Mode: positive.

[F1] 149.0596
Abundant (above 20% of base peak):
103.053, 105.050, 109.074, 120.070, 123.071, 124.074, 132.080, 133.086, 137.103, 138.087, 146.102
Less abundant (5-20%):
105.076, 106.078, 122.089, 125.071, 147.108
Ion formula probably C9H9O2+. Elutes at 32 s.

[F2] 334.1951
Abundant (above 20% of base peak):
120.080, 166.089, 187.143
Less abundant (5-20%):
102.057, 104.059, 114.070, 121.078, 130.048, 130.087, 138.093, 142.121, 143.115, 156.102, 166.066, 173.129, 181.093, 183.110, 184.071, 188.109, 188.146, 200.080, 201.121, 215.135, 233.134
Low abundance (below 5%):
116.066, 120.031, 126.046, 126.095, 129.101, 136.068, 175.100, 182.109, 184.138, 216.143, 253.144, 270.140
By mass alone: 156.102 C8H14NO2+, 130.087 C6H12NO2+. No confident formula. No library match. Elutes at 33 s.

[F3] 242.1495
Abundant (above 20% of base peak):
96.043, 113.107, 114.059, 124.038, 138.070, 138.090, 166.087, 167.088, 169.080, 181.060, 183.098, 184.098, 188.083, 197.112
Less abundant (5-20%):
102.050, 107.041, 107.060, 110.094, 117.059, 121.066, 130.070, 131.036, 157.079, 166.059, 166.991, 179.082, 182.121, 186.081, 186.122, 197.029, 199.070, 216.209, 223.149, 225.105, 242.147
Losses from the precursor: C5H7NO3 to 113.107. By mass alone: 113.107 C6H13N2+. No confident formula. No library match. Elutes at 72 s.

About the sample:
Source given for the study: animalia
MS platform: maXis
Preparation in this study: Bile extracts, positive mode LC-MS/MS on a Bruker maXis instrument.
Method: positive mode LC-MS/MS, maXis
Material: bile
Dataset: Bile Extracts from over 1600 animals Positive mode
